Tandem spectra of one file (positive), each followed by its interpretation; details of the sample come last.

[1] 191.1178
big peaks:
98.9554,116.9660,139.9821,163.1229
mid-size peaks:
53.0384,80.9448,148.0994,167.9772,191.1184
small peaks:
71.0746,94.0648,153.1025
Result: Tentative composition C11H15N2O+. Confidence 0.59. Elutes at 3.5 min.
Peak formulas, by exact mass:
- 191.1184 = C11H15N2O+ (precursor)
- 163.1229 = C10H15N2+ loss of CO
- 148.0994 = C9H12N2+•
- 94.0648 = C6H8N+ loss of C5H7NO
- 53.0384 = C4H5+

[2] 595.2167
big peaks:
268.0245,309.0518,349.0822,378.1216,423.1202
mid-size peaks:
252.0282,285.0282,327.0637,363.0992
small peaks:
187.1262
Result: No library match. Tentative formulas, best first: C31H32N4NaO7+, score 0.10. Elutes at 3.7 min.

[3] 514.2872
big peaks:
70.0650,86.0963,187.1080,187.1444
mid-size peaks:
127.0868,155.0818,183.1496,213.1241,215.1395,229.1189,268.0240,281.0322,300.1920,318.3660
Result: C23H40N5O8+; most likely C23H39N5O8 as [M+H]+. No structure assigned. Likely class: Polypeptides. A better scan would help confirm this. Confidence 0.92. Elutes at 3.9 min.
Peak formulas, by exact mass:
- 300.1920 = C14H26N3O4+
- 215.1395 = C10H19N2O3+
- 187.1444 = C9H19N2O2+
- 187.1080 = C8H15N2O3+
- 183.1496 = C10H19N2O+
- 155.0818 = C7H11N2O2+
- 127.0868 = C6H11N2O+
- 86.0963 = C5H12N+
- 70.0650 = C4H8N+

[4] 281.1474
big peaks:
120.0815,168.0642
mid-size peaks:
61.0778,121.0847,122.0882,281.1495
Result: Tentative composition C12H22N2NaO4+. A better scan would help confirm this. Confidence 0.74. Elutes at 3.9 min.
Peak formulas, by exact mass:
- 281.1495 = C12H22N2NaO4+ (precursor)
- 168.0642 = C8H10NO3+
- 120.0815 = C8H10N+

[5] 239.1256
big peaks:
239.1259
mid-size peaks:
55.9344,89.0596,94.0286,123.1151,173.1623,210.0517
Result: The ion is C11H20NaO4+. Another ion of the same compound would help confirm this. Elutes at 5.0 min.

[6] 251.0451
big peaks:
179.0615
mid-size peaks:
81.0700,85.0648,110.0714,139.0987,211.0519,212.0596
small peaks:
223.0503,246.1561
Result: Tentative composition C14H7N2O3+. Elutes at 5.4 min.

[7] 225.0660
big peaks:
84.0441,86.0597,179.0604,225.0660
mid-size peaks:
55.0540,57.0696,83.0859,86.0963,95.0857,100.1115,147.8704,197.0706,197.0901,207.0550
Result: Tentatively phenazine-1-carboxylic acid, O=C(O)c1cccc2nc3ccccc3nc12 (C13H8N2O2, [M+H]+). The call may need more than this one scan. Confidence 0.63. Elutes at 6.9 min.
Chance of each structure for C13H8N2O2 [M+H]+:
- phenazine-1-carboxylic acid, O=C(O)c1cccc2nc3ccccc3nc12, p=0.63
- none of these, p=0.37
Peak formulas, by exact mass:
- 225.0660 = C13H9N2O2+ (precursor)
- 207.0550 = C13H7N2O+ loss of H2O
- 197.0706 = C12H9N2O+ loss of CO
- 179.0604 = C12H7N2+ loss of CH2O2

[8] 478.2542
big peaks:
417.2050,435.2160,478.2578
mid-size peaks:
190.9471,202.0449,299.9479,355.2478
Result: The ion is C20H42NNaO8P+. Another ion of the same compound would help confirm this. Elutes at 9.2 min.

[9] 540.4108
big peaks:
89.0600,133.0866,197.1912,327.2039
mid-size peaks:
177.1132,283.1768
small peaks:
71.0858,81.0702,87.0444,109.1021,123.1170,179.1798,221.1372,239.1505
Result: C27H58NO9+; most likely C27H54O9 as [M+NH4]+. No structure assigned. Likely class: Carboxylic acids and derivatives. A better scan would help confirm this. Confidence 0.92. Elutes at 9.7 min.
Chance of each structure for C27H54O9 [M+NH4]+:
- CCCCCCCCCCCCCOCCOCCOCCOCCOCCOCCOCC(=O)O, p=0.25
- CCCCCCCCCCCCCOC(=O)COCCOCCOCCOCCOCCOCCO (in silico), p=0.03
- none of these, p=0.72
Peak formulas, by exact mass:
- 179.1798 = C13H23+
- 133.0866 = C6H13O3+
- 89.0600 = C4H9O2+

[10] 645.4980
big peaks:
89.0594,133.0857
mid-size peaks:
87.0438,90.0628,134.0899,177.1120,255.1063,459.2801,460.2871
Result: C32H70NO11+; most likely C32H66O11 as [M+NH4]+. No structure assigned. Likely class: Organooxygen compounds. The selected precursor is its M+1 isotope peak. Confidence 0.84. Elutes at 9.8 min.

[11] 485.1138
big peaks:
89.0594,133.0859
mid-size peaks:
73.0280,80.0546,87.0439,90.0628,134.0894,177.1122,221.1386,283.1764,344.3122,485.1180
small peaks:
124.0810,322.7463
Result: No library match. Tentative formulas, best first: C17H25O16+, score 0.84. If right, neutral C17H24O16, [M+H]+. Assuming C17H25O16+: fragment formulas: 221.1386 C10H21O5+, 177.1122 C8H17O4+, 133.0859 C6H13O3+, 89.0594 C4H9O2+, 87.0439 C4H7O2+, 73.0280 C3H5O2+. Elutes at 10.9 min.

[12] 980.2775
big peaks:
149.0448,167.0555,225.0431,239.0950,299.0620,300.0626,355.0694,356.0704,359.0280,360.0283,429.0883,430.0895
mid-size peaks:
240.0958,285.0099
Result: Likely siloxane background ion. Confidence 0.95. Elutes at 10.9 min.

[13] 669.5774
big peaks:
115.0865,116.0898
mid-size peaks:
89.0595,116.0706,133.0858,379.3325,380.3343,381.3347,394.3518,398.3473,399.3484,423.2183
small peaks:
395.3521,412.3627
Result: Tentative composition C39H77N2O6+. Confidence 0.82. Elutes at 10.9 min.
Peak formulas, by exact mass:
- 395.3521 = C25H47O3+
- 381.3347 = C24H45O3+
- 116.0706 = C5H10NO2+
- 115.0865 = C5H11N2O+

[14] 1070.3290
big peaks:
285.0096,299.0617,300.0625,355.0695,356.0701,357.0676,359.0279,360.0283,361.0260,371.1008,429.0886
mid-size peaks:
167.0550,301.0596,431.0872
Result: Likely siloxane background ion. Confidence 0.95. Elutes at 10.9 min.

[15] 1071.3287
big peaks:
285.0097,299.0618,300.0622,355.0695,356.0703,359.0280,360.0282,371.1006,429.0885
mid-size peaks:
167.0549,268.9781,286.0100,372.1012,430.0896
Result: Likely siloxane background ion. Confidence 0.95. Elutes at 11.1 min.

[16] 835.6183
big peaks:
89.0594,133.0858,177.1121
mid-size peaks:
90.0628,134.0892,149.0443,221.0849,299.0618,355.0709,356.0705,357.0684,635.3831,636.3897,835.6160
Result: Tentative composition C41H88NO15+. The selected precursor is its M+1 isotope peak. Confidence 0.67. Elutes at 11.4 min.

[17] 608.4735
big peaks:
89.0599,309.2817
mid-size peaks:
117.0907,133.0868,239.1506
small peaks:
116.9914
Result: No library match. No confident formula. By mass alone: 117.0907 C6H13O2+, 89.0599 C4H9O2+. Possible markers: 89.0599 (polyethylene glycol unit). Elutes at 11.7 min.

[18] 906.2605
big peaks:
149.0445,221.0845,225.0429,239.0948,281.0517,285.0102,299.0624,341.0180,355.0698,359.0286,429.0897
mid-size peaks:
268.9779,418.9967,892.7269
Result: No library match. No confident formula. By mass alone: 149.0445 C5H9O5+. Elutes at 11.7 min.

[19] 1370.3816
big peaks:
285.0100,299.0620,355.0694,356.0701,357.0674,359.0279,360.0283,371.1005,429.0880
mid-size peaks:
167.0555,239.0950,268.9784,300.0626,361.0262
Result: Likely siloxane background ion. Confidence 0.95. Elutes at 12.0 min.

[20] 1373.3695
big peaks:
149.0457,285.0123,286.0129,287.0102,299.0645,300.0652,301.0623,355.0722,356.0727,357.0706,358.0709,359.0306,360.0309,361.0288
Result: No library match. No confident formula. By mass alone: 149.0457 C6H5N4O+. Elutes at 12.1 min.

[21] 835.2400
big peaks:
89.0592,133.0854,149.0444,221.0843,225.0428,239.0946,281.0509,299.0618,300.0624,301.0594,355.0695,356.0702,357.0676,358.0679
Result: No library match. No confident formula. By mass alone: 149.0444 C5H9O5+, 133.0854 C6H13O3+, 89.0592 C4H9O2+. Possible markers: 133.0854 (polyethylene glycol unit), 89.0592 (polyethylene glycol unit). Elutes at 12.9 min.

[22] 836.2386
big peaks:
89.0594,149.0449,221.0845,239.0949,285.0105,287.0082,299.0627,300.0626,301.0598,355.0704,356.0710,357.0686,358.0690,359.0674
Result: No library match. No confident formula. By mass alone: 89.0594 C4H9O2+. Possible markers: 89.0594 (polyethylene glycol unit). Elutes at 13.0 min.

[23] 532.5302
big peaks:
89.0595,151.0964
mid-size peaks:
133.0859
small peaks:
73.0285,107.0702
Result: [M+NH4]+ of C32H66O4; a weak lead is 2-[2-(2-hexacosoxyethoxy)ethoxy]ethanol, CCCCCCCCCCCCCCCCCCCCCCCCCCOCCOCCOCCO or something close to it. Likely class: Organooxygen compounds. Confidence 0.51. Elutes at 13.8 min.
Chance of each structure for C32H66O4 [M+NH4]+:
- 2-[2-(2-hexacosoxyethoxy)ethoxy]ethanol, CCCCCCCCCCCCCCCCCCCCCCCCCCOCCOCCOCCO, p=0.51
- 1-[2-[2-(2-tridecoxyethoxy)ethoxy]ethoxy]tridecane, CCCCCCCCCCCCCOCCOCCOCCOCCCCCCCCCCCCC, p=0.06
- none of these, p=0.43
Peak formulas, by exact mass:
- 151.0964 = C6H15O4+
- 73.0285 = C3H5O2+

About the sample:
Sample origin: Amycolatopsis japonicum
MS platform: Orbitrap ID-X
Study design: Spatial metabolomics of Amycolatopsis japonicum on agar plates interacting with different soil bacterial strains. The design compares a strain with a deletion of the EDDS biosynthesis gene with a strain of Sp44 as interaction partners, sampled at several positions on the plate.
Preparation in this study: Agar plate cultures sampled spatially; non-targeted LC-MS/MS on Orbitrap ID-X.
Setting: agar plate
Dataset: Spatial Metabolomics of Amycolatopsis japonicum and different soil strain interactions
